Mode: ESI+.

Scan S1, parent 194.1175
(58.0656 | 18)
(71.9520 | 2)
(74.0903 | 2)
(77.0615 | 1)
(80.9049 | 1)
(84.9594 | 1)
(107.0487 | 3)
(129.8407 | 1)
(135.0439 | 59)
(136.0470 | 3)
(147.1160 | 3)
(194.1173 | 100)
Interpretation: [M]+ of C11H16NO2; best candidate, uncertain: (4-carboxyphenyl)methyl-trimethylazanium, C[N+](C)(C)Cc1ccc(C(=O)O)cc1. It comes off at 3.2 min.
Annotated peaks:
- 194.1173 C11H16NO2+ (precursor)
- 135.0439 C8H7O2+
- 107.0487 C7H7O+
- 58.0656 C3H8N+
Candidates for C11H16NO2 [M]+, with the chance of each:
- (4-carboxyphenyl)methyl-trimethylazanium, C[N+](C)(C)Cc1ccc(C(=O)O)cc1 0.57
- (3-carboxyphenyl)methyl-trimethylazanium, C[N+](C)(C)Cc1cccc(C(=O)O)c1 0.06
- not listed 0.37

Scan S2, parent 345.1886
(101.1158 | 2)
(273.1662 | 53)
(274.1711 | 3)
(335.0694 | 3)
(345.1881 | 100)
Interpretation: Ion C15H30NaO7+, likely [M+Na]+ of C15H30O7; structure open. A better scan would help confirm this. It comes off at 3.5 min.
Annotated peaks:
- 345.1881 C15H30NaO7+ (precursor)
- 273.1662 C12H26NaO5+
Candidates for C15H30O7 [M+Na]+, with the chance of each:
- CCCCOCCOCCOCCOCCOCCC(=O)O 0.21
- CC(O)COC(C)COC(C)COC(C)COCCC(=O)O 0.06
- CC(O)COC(C)COC(C)COC(C)COC(C)C(=O)O (in silico) 0.05
- not listed 0.68

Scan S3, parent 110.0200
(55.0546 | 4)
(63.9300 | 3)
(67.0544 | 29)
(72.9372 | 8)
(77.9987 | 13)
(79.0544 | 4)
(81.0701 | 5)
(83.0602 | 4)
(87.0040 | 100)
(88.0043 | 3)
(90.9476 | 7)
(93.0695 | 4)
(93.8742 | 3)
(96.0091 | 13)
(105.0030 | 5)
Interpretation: Likely magnesium adduct ion: MgC2H4N3O+. A better scan would help confirm this. It comes off at 3.3 min.

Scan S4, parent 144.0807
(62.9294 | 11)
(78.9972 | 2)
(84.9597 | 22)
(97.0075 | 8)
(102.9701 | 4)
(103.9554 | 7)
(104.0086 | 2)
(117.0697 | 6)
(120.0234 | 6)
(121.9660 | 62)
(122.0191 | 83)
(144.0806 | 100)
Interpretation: Ion formula C10H10N+; adduct and structure open. May be an in-source fragment. Much of the strong signal is not assigned to this ion. It comes off at 3.3 min.

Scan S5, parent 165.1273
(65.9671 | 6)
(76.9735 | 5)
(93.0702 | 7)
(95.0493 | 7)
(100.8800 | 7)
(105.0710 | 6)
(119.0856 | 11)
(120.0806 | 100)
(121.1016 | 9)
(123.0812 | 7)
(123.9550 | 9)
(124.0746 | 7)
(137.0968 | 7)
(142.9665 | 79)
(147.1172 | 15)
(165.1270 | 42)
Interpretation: Losses from the precursor: H2O to 147.1172, C2H6O to 119.0856. Low-mass fragments fit 147.1172 C11H15+, 121.1016 C9H13+, 120.0806 C8H10N+, 119.0856 C9H11+, 95.0493 C6H7O+, 93.0702 C7H9+. Commonly read as 120.0806 (phenylalanine immonium), though other structures fit. It comes off at 3.4 min.

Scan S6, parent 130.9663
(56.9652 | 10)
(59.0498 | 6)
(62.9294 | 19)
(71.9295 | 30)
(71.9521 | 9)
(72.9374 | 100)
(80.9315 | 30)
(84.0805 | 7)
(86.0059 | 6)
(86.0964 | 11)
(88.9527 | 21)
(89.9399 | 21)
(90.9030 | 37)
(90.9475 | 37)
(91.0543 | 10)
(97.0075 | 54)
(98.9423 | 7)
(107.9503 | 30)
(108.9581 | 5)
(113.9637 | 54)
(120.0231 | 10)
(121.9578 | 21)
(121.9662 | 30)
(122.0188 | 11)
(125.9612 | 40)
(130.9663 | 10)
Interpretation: Likely inorganic or metal-containing ion. It comes off at 3.6 min.

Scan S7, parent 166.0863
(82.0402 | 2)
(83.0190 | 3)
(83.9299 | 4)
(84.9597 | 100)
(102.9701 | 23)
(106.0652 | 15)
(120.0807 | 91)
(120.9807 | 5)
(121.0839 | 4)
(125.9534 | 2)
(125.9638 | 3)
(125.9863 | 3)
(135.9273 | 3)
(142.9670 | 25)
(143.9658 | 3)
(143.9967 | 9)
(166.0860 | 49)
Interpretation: Ion formula C9H12NO2+; adduct and structure open. It comes off at 3.1 min.

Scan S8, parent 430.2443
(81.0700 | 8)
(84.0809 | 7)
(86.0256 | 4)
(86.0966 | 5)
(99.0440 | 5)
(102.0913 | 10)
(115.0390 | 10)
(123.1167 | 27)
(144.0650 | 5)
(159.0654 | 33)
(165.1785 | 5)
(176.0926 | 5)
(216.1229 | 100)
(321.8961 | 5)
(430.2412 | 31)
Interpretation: [M+H]+ of C21H35NO8, probably COC(=O)CCC(=O)OCCN1C(C)(C)CC(OC(=O)CCC(=O)OC)CC1(C)C. Class: Carboxylic acids and derivatives. It comes off at 3.1 min.
Annotated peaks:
- 430.2412 C21H36NO8+ (precursor)
- 216.1229 C10H18NO4+
- 159.0654 C7H11O4+
- 144.0650 C6H10NO3+
- 123.1167 C9H15+
- 115.0390 C5H7O3+
- 102.0913 C5H12NO+
- 99.0440 C5H7O2+
- 86.0966 C5H12N+
- 84.0809 C5H10N+ tetrahydropyridinium (piperidine type)
- 81.0700 C6H9+
Candidates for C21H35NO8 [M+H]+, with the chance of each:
- COC(=O)CCC(=O)OCCN1C(C)(C)CC(OC(=O)CCC(=O)OC)CC1(C)C 0.77
- not listed 0.23

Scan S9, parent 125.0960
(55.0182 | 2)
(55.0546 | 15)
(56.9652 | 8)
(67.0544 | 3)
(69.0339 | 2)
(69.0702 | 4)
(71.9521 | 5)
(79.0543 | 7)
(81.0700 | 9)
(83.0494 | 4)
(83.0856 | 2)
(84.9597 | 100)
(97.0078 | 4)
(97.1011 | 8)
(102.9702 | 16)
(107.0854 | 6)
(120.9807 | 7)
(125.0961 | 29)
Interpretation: Ion C8H13O+, likely [M+H]+ of C8H12O; structure open. Much of the strong signal is not assigned to this ion. It comes off at 3.3 min.

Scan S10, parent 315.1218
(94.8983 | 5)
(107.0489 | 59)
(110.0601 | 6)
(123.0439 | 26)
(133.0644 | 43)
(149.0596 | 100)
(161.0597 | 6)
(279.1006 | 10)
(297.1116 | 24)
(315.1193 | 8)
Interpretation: Ion C18H19O5+, likely [M+H]+ of C18H18O5; structure open. Class: Furanoid lignans. It comes off at 3.6 min.
Annotated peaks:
- 315.1193 C18H19O5+ (precursor)
- 297.1116 C18H17O4+
- 279.1006 C18H15O3+
- 161.0597 C10H9O2+
- 149.0596 C9H9O2+
- 133.0644 C9H9O+
- 123.0439 C7H7O2+
- 107.0489 C7H7O+
Candidates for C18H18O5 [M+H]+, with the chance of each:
- 4-Hydroxyenterolactone, O=C1OCC(Cc2cccc(O)c2)C1Cc1ccc(O)c(O)c1 0.23
- 4'-Hydroxyenterolactone, O=C1OCC(Cc2ccc(O)c(O)c2)C1Cc1cccc(O)c1 0.20
- 5-Hydroxyenterolactone, O=C1OCC(Cc2cccc(O)c2)C1Cc1cc(O)cc(O)c1 0.06
- 2'-Hydroxyenterolactone, O=C1OCC(Cc2cccc(O)c2O)C1Cc1cccc(O)c1 0.05
- not listed 0.46

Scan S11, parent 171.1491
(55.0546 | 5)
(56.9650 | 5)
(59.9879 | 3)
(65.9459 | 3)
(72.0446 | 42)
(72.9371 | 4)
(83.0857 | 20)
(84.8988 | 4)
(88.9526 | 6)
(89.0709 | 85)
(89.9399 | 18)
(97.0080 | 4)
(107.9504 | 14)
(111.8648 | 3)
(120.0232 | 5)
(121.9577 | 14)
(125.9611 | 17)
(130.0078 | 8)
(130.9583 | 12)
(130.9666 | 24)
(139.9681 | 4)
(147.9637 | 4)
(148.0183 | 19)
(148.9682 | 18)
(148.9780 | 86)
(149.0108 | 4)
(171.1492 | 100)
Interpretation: Tentative composition C9H19N2O+. It comes off at 3.5 min.

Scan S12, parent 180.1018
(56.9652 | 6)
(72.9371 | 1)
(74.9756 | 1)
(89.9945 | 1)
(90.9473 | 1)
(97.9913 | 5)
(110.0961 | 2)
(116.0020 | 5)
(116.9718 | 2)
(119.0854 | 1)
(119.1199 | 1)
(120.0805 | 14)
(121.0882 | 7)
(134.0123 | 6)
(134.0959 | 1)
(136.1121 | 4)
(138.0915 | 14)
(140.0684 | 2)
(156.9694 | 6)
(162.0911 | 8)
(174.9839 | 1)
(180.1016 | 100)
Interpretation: Ion formula C10H14NO2+; adduct and structure open. A better scan would help confirm this. It comes off at 3.4 min.
Annotated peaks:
- 180.1016 C10H14NO2+ (precursor)
- 162.0911 C10H12NO+
- 138.0915 C8H12NO+
- 136.1121 C9H14N+
- 134.0959 C9H12N+
- 121.0882 C8H11N+•
- 120.0805 C8H10N+
- 119.0854 C9H11+
- 110.0961 C7H12N+

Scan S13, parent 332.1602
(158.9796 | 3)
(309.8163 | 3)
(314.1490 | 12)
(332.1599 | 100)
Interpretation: Tentative composition C17H22N3O4+. It comes off at 3.5 min.
Annotated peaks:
- 332.1599 C17H22N3O4+ (precursor)
- 314.1490 C17H20N3O3+
Candidates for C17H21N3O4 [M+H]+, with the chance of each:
- Nc1ccc(C(O)CNCCOc2ccc(CC(=O)O)cc2)cn1 0.25
- not listed 0.75

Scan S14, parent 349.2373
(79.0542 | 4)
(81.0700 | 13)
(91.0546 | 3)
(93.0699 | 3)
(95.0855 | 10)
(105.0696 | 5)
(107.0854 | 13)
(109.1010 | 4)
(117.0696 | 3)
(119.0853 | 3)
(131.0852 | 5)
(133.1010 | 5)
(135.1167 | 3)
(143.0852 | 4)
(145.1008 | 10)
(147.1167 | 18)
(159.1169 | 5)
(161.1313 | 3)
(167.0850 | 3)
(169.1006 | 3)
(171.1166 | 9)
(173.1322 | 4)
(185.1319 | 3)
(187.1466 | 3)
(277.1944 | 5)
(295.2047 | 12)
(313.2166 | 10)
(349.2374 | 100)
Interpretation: Tentatively Alfadolone, CC12CC(=O)C3C(CCC4CC(O)CCC43C)C1CCC2C(=O)CO or a related isomer (C21H32O4, [M+H]+). Class: Steroids and steroid derivatives. It comes off at 3.3 min.
Annotated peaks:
- 349.2374 C21H33O4+ (precursor)
- 313.2166 C21H29O2+
- 295.2047 C21H27O+
- 277.1944 C21H25+
- 185.1319 C14H17+
- 173.1322 C13H17+
- 171.1166 C13H15+
- 169.1006 C13H13+
- 167.0850 C13H11+
- 161.1313 C12H17+
- 159.1169 C12H15+
- 147.1167 C11H15+
- 145.1008 C11H13+
- 143.0852 C11H11+
- 135.1167 C10H15+
- 133.1010 C10H13+
- 131.0852 C10H11+
- 119.0853 C9H11+
- 117.0696 C9H9+
- 109.1010 C8H13+
- 107.0854 C8H11+
- 105.0696 C8H9+
- 95.0855 C7H11+
- 93.0699 C7H9+
- 91.0546 C7H7+
- 81.0700 C6H9+
- 79.0542 C6H7+
Candidates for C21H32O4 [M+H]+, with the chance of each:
- Alfadolone, CC12CC(=O)C3C(CCC4CC(O)CCC43C)C1CCC2C(=O)CO 0.32
- CC1(O)CCC2C(CCC3C2C(=O)CC2(C)C(C(=O)CO)CCC32)C1 0.07
- CC12CC(=O)C3C(CCC4CC(O)CCC43C)C1CCC2CC(=O)O 0.07
- CC(=O)C1CCC2C3CCC4CC(O)C(O)CC4(C)C3C(=O)CC12C 0.05
- not listed 0.49

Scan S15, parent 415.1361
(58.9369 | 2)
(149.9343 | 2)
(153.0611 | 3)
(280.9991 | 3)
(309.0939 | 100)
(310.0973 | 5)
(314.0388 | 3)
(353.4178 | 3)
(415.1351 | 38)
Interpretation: Tentative composition C20H24NaO8+. It comes off at 3.6 min.
Annotated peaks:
- 415.1351 C20H24NaO8+ (precursor)
- 309.0939 C13H18NaO7+

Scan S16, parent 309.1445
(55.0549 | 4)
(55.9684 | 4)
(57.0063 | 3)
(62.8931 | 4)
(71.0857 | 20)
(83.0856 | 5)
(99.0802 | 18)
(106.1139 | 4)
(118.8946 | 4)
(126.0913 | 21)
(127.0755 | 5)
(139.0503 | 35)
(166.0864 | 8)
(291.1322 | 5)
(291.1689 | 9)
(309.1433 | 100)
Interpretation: Ion C15H21N2O5+, likely [M+H]+ of C15H20N2O5; structure open. A better scan would help confirm this. It comes off at 3.1 min.
Annotated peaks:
- 309.1433 C15H21N2O5+ (precursor)
- 166.0864 C9H12NO2+
- 139.0503 C6H7N2O2+
- 127.0755 C7H11O2+
- 126.0913 C7H12NO+
- 99.0802 C6H11O+
- 83.0856 C6H11+
- 71.0857 C5H11+
- 55.0549 C4H7+

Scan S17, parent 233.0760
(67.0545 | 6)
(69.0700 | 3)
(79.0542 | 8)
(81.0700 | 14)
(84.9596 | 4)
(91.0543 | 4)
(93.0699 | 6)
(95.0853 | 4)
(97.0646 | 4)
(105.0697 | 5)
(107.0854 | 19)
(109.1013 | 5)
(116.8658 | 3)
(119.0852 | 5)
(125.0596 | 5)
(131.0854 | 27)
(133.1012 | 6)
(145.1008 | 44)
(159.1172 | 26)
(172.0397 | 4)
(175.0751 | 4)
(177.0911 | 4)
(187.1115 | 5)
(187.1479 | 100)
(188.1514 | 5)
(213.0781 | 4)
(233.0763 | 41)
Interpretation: Low-mass fragments fit 133.1012 C10H13+, 131.0854 C10H11+, 107.0854 C8H11+, 93.0699 C7H9+, 81.0700 C6H9+, 79.0542 C6H7+, 67.0545 C5H7+. It comes off at 3.3 min.

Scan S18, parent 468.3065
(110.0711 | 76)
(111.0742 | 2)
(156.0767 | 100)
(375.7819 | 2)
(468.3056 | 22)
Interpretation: Ion formula C24H42N3O6+; adduct and structure open. Class: Carboxylic acids and derivatives. A better scan would help confirm this. It comes off at 3.6 min.
Annotated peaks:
- 468.3056 C24H42N3O6+ (precursor)
- 156.0767 C6H10N3O2+
- 110.0711 C5H8N3+

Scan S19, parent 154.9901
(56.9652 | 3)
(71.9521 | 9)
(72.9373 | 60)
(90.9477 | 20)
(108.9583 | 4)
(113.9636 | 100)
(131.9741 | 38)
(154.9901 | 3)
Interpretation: Likely inorganic or metal-containing ion. It comes off at 3.6 min.

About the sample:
Source: Rattus
Instrument: Q Exactive
Preparation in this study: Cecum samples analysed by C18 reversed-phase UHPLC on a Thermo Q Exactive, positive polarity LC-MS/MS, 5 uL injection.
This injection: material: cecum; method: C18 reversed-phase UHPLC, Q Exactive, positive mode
Dataset: SEED - Rat Cecum
Tags: SEED, CMI, rat, cecum
